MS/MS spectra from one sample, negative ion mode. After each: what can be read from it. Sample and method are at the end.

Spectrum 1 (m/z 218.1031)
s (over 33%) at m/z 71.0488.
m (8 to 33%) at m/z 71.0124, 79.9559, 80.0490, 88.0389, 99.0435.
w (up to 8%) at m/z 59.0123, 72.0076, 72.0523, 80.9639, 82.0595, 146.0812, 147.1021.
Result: Tentatively pantothenic acid, CC(C)(CO)C(O)C(=O)NCCC(=O)O (C9H17NO5, [M-H]-). Retention 2.7 min. CE 60.

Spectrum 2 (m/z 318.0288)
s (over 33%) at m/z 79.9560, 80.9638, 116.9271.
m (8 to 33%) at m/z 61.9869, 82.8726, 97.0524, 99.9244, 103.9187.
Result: Likely inorganic or metal-containing ion. Retention 2.7 min. CE 60.

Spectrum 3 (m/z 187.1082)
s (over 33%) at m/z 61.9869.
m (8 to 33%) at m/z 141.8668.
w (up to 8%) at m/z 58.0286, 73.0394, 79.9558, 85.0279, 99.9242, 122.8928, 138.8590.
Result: Likely inorganic or metal-containing ion. Retention 2.7 min. CE 60.

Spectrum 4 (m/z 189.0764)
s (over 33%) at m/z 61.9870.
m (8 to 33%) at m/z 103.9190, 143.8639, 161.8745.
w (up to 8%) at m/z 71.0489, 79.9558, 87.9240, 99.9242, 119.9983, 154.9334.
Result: Likely inorganic or metal-containing ion. Retention 2.8 min. CE 60.

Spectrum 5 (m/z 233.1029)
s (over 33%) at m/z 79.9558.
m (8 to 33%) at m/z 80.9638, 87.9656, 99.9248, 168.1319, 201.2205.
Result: Likely inorganic or metal-containing ion. Retention 2.8 min. CE 60.

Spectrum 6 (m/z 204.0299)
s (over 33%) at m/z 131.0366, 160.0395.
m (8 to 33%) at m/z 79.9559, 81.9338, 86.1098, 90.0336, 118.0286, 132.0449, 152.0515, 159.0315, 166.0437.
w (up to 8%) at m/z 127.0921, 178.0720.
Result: Best ion formula, uncertain: C10H6NO4-. A better scan would help confirm this. Retention 2.8 min. CE 60.

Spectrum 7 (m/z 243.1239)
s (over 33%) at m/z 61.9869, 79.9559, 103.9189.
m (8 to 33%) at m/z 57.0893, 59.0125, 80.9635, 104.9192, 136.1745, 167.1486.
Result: Likely inorganic or metal-containing ion. Retention 2.9 min. CE 60.

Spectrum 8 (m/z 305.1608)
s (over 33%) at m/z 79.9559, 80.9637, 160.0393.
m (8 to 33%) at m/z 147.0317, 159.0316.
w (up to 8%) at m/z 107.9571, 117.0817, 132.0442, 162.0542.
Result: Composition C14H25O7-; not identified further. This ion alone may not settle the call. Much of the strong signal is not assigned to this ion. The spectrum may be mixed. Retention 2.9 min. CE 60.

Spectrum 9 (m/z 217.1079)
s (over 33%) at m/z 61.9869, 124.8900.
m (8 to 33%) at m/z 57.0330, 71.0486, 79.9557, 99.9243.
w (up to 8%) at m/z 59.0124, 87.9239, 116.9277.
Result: Likely inorganic or metal-containing ion. A better scan would help confirm this. Retention 2.9 min. CE 60.

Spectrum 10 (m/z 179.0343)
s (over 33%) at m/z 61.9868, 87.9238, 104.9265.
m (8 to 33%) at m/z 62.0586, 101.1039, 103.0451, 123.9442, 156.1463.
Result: Likely inorganic or metal-containing ion. Retention 2.9 min. CE 60.

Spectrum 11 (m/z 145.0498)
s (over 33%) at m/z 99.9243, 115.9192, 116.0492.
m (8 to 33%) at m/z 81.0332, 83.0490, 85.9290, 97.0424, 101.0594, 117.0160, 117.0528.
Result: Precursor loses CO2 to 101.0594, CH2O2 + H2O to 81.0332. No formula scored well. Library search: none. Retention 3.0 min. CE 60.

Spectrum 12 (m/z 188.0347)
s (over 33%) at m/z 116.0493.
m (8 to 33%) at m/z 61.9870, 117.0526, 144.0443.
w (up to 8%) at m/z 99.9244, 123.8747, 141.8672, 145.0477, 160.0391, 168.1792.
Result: Best ion formula, uncertain: C10H6NO3-. This ion alone may not settle the call. Retention 3.0 min. CE 60.

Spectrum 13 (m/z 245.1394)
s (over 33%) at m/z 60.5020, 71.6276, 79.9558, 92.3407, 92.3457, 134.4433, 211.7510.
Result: Best ion formula, uncertain: C12H21O5-. A better scan would help confirm this. Much of the strong signal is not assigned to this ion. Retention 3.1 min. CE 60.

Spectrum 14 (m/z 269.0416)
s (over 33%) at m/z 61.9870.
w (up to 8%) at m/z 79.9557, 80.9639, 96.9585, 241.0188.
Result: Composition C10H9N2O7-; not identified further. A better scan would help confirm this. Retention 3.1 min. CE 60.

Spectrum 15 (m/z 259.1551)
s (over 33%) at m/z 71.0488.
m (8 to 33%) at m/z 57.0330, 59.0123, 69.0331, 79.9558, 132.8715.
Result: Composition C13H23O5-; not identified further. Retention 3.1 min. CE 60.

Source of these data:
MS platform: Thermo Q Exactive Orbitrap
Sample metadata: run type: pooled QC; duration: 2 weeks; chromatography: Reversed phase; ACQUITY UPLC HSS T3 (100 x 2.1mm, 1.8um); material: Feces
Dataset: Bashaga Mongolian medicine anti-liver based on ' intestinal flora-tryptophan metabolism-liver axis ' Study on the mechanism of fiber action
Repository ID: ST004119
